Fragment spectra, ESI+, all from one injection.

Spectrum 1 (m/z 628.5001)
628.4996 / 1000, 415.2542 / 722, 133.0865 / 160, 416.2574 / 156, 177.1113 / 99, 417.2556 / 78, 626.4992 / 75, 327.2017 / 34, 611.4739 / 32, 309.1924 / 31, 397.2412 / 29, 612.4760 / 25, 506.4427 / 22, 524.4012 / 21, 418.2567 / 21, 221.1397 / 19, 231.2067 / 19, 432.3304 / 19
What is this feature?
C32H70NO10+; most likely C32H66O10 as [M+NH4]+. No structure assigned. (p = 0.88). It comes off at 7.6 min.
Peak formulas, by exact mass: 133.0865 C6H13O3+ | 177.1113 C8H17O4+ | 309.1924 C14H29O7+ | 327.2017 C14H31O8+ | 415.2542 C18H39O10+ | 611.4739 C32H67O10+ (NH3 lost) | 628.4996 C32H70NO10+ precursor
Structure candidates for C32H66O10 [M+NH4]+, most likely first: CCCCCCCCCCCCCCOCCOCCOCCOCCOCCOCCOCCOCCOCCO, p=0.39 | CCCCCCCCCCCCC(C)OCCOCCOCCOCCOCCOCCOCCOCCOCCO (in silico), p=0.04 | none of these, p=0.57

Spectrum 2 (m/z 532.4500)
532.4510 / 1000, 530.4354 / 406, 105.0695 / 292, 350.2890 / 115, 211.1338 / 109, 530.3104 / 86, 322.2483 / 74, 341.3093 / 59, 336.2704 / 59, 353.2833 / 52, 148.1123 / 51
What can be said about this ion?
Low-mass fragments fit 148.1123 C10H14N+, 105.0695 C8H9+. Formula candidates: C30H63NO4P+ (score 0.26, explains 67%). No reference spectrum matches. It comes off at 7.9 min.

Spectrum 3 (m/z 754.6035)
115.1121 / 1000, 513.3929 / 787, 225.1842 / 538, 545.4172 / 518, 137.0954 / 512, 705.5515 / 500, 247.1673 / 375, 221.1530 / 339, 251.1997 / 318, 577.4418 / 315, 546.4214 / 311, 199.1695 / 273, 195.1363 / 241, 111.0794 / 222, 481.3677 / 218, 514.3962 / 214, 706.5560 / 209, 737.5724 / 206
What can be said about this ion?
Losses from the precursor: NH3 to 737.5724. Low-mass fragments fit 115.1121 C7H15O+. No formula scored well. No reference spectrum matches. It comes off at 7.8 min.

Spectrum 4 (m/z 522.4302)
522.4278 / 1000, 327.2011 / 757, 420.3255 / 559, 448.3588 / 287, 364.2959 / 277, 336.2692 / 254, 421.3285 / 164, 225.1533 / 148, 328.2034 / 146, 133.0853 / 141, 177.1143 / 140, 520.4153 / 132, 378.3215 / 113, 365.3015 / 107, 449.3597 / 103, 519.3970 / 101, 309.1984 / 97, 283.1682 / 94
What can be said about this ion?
No formula scored well. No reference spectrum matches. It comes off at 7.7 min.

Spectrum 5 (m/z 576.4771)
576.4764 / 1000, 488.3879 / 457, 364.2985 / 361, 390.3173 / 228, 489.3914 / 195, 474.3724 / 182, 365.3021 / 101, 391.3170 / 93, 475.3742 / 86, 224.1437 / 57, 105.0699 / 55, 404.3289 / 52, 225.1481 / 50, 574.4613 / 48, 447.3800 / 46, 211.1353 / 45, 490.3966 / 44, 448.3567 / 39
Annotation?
Low-mass fragments fit 105.0699 C8H9+. No formula scored well. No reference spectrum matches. It comes off at 8.6 min.

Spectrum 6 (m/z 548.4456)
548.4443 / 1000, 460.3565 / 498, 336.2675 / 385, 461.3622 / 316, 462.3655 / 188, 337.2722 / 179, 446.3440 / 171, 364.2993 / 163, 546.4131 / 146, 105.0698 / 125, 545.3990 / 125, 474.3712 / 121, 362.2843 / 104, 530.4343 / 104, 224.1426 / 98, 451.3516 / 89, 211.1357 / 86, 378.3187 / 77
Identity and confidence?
Losses from the precursor: H2O to 530.4343. Formula candidates: C37H58NO2+ (score 0.86, explains 68%). Under C37H58NO2+: fragments: 530.4343 C37H56NO+, 474.3712 C33H48NO+, 460.3565 C32H46NO+, 446.3440 C31H44NO+, 364.2993 C26H38N+, 362.2843 C26H36N+, 336.2675 C24H34N+, 224.1426 C16H18N+, 105.0698 C8H9+. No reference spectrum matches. It comes off at 7.9 min.

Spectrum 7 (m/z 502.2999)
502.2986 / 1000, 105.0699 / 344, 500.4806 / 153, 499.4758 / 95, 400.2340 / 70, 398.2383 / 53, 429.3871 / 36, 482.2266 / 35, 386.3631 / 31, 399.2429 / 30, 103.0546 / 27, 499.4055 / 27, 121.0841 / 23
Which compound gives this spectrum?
Low-mass fragments fit 105.0699 C8H9+, 103.0546 C8H7+. No formula scored well. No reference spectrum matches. It comes off at 8.6 min.

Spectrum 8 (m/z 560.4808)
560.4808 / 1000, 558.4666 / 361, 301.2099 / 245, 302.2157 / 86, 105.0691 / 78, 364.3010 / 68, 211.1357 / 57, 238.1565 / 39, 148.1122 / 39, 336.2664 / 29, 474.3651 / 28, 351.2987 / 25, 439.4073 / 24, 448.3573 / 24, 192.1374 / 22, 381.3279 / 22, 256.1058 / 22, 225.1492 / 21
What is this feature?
Low-mass fragments fit 148.1122 C10H14N+. Formula candidates: C32H67NO4P+ (score 0.16, explains 73%). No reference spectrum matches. It comes off at 8.7 min.

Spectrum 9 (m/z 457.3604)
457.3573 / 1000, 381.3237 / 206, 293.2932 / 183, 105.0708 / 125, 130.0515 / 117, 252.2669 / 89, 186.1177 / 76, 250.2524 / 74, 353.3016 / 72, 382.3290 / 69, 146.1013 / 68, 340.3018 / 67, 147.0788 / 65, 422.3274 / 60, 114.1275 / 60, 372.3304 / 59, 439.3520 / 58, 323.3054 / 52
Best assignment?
Low-mass fragments fit 114.1275 C7H16N+, 105.0708 C8H9+. No formula scored well. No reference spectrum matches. It comes off at 7.3 min.

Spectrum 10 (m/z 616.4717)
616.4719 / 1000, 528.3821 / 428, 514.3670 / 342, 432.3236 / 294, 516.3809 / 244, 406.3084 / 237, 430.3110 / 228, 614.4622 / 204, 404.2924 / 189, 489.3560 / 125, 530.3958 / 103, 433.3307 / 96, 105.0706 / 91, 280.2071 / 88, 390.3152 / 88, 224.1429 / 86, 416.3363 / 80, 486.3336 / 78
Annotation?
Formula candidates: C41H62NO3+ (score 0.65, explains 86%). Under C41H62NO3+: fragments: 530.3958 C36H52NO2+, 528.3821 C36H50NO2+, 516.3809 C35H50NO2+, 514.3670 C35H48NO2+, 486.3336 C33H44NO2+, 432.3236 C30H42NO+, 430.3110 C30H40NO+, 406.3084 C28H40NO+, 404.2924 C28H38NO+, 390.3152 C28H40N+, 280.2071 C20H26N+, 224.1429 C16H18N+, 105.0706 C8H9+. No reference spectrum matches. It comes off at 7.4 min.

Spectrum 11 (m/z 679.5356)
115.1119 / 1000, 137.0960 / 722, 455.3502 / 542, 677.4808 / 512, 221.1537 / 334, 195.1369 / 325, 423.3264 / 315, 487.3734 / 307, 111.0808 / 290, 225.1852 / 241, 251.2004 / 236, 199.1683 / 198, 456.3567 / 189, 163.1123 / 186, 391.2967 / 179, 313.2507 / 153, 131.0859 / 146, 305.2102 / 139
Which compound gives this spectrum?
Low-mass fragments fit 163.1123 C11H15O+, 131.0859 C10H11+, 111.0808 C7H11O+. No formula scored well. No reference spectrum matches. It comes off at 7.6 min.

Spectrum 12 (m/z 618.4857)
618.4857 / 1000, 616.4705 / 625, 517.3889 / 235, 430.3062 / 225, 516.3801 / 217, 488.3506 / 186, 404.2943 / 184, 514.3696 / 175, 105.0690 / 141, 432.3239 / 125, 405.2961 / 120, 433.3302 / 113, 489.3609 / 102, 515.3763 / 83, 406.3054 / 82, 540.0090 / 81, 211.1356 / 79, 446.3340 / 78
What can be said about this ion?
Formula candidates: C36H64N3O5+ (score 0.10, explains 87%). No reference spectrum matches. It comes off at 7.8 min.

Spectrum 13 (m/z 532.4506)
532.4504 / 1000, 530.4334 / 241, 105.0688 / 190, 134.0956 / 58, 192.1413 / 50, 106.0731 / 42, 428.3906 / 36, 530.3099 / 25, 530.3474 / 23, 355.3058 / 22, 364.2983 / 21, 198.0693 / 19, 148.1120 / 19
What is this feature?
Low-mass fragments fit 148.1120 C10H14N+. Formula candidates: C30H63NO4P+ (score 0.16, explains 67%). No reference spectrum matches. It comes off at 8.4 min.

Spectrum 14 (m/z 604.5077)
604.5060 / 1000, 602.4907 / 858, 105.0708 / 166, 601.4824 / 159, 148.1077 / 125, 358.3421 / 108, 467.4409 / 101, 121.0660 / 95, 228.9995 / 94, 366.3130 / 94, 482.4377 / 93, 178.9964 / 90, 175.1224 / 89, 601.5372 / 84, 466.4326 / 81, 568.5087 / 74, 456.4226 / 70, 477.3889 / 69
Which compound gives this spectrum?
Low-mass fragments fit 148.1077 C5H14N3O2+, 105.0708 C8H9+. No formula scored well. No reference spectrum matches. It comes off at 8.5 min.

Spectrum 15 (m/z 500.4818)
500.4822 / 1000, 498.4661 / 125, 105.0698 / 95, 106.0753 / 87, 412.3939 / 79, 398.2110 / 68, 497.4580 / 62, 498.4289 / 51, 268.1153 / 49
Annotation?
Best ion formula, uncertain: C34H62NO+. This scan alone may not settle the call. It comes off at 8.4 min.

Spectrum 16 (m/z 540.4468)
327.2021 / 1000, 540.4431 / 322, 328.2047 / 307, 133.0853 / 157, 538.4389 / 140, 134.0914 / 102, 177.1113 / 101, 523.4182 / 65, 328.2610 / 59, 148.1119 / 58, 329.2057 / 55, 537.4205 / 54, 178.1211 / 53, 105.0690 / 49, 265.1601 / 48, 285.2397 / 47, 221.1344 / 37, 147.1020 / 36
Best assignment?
C28H62NO8+; most likely C28H58O8 as [M+NH4]+. No structure assigned. (p = 0.83). It comes off at 7.7 min.
Peak formulas, by exact mass: 105.0690 C8H9+ | 327.2021 C14H31O8+ | 523.4182 C28H59O8+ (NH3 lost)
Structure candidates for C28H58O8 [M+NH4]+, most likely first: CCCCCCCCCCCCCCOCCOCCOCCOCCOCCOCCOCCO, p=0.10 | CCCCCCCCCCCCC(C)OCCOCCOCCOCCOCCOCCOCCO (in silico), p=0.04 | none of these, p=0.86

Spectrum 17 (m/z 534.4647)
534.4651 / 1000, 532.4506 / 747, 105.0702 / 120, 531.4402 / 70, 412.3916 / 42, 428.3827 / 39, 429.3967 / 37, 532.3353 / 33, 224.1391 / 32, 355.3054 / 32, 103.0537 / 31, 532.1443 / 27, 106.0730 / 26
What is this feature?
Low-mass fragments fit 105.0702 C8H9+. Formula candidates: C37H60NO+ (score 0.24, explains 66%); C30H65NO4P+ (score 0.13, explains 77%). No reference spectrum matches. It comes off at 8.4 min.

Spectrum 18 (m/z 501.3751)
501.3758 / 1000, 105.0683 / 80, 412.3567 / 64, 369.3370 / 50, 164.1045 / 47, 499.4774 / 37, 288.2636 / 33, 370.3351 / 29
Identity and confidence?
C26H54NaO7+; most likely C26H54O7 as [M+Na]+. No structure assigned. Another ion of the same compound would help confirm this. (p = 0.83). It comes off at 7.8 min.
Peak formulas, by exact mass: 369.3370 C23H45O3+ | 501.3758 C26H54NaO7+ precursor

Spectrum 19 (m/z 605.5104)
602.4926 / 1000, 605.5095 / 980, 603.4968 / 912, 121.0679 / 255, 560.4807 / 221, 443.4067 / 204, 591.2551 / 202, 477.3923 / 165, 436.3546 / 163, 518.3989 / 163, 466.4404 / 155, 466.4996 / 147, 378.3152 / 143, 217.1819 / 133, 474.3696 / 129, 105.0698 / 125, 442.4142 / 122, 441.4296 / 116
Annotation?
Low-mass fragments fit 105.0698 C8H9+. Formula candidates: C38H69O5+ (score 0.08, explains 70%). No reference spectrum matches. It comes off at 8.5 min.

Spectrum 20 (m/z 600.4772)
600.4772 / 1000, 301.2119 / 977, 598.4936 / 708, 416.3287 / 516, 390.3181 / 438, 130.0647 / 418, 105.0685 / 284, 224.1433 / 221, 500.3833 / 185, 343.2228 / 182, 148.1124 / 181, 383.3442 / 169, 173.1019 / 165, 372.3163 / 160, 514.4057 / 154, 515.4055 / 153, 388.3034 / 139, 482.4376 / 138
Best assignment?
Low-mass fragments fit 148.1124 C10H14N+, 130.0647 C9H8N+. Often a marker: 130.0647 (indole methylene); isomers are possible. No formula scored well. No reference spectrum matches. It comes off at 8.7 min.

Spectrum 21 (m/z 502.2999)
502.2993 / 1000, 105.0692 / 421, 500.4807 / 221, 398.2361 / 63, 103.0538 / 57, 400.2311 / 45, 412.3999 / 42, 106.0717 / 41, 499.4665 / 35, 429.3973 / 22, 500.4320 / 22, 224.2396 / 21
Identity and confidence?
Low-mass fragments fit 105.0692 C8H9+, 103.0538 C8H7+. No formula scored well. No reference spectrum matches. It comes off at 8.6 min.

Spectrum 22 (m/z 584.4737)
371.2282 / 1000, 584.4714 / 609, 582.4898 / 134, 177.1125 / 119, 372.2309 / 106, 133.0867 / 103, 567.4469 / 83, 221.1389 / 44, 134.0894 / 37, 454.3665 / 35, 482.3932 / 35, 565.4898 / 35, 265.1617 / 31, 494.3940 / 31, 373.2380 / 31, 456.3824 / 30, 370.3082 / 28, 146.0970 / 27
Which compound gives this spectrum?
C30H66NO9+; most likely C30H62O9 as [M+NH4]+. No structure assigned. This scan alone may not settle the call. (p = 0.76). It comes off at 7.6 min.
Peak formulas, by exact mass: 133.0867 C6H13O3+ | 177.1125 C8H17O4+ | 221.1389 C10H21O5+ | 371.2282 C16H35O9+ | 567.4469 C30H63O9+ (NH3 lost) | 584.4714 C30H66NO9+ precursor
Structure candidates for C30H62O9 [M+NH4]+, most likely first: CCCCCCCCCCCCCCOCCOCCOCCOCCOCCOCCOCCOCCO, p=0.31 | CCCCCCCCCCCCC(C)OCCOCCOCCOCCOCCOCCOCCOCCO (in silico), p=0.03 | none of these, p=0.66

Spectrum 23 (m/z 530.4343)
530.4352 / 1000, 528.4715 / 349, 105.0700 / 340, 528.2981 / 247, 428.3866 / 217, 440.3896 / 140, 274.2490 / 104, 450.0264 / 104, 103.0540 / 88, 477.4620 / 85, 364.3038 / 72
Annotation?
Low-mass fragments fit 105.0700 C8H9+, 103.0540 C8H7+. No formula scored well. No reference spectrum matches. It comes off at 8.4 min.

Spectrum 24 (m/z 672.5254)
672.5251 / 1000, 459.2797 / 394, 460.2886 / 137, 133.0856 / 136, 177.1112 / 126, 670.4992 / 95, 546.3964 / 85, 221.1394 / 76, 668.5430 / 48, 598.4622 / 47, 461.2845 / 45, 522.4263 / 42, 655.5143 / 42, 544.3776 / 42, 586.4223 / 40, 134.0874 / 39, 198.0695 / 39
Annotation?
Best ion formula, uncertain: C34H74NO11+. Another ion of the same compound would help confirm this. (p = 0.74). It comes off at 7.5 min.
Peak formulas, by exact mass: 133.0856 C6H13O3+ | 177.1112 C8H17O4+ | 221.1394 C10H21O5+ | 459.2797 C20H43O11+ | 522.4263 C32H58O5+• | 672.5251 C34H74NO11+ precursor

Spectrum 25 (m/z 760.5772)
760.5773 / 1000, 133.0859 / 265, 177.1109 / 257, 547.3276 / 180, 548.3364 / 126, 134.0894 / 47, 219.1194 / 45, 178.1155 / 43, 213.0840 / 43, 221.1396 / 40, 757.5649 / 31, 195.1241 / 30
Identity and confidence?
C38H82NO13+; most likely C38H78O13 as [M+NH4]+. No structure assigned. (p = 0.84). It comes off at 7.5 min.
Peak formulas, by exact mass: 133.0859 C6H13O3+ | 177.1109 C8H17O4+ | 195.1241 C11H17NO2+• | 221.1396 C10H21O5+ | 760.5773 C38H82NO13+ precursor
Structure candidates for C38H78O13 [M+NH4]+, most likely first: CCCCCCCCCCCCCCOCCOCCOCCOCCOCCOCCOCCOCCOCCOCCOCCOCCO, p=0.10 | none of these, p=0.90

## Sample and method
Organism or sample type: Cyanobacteria
Mass spectrometer: maXis
Dataset: Cyanobacteria Plate 32 33 34
Keywords: cyanobacterial extracts
MassIVE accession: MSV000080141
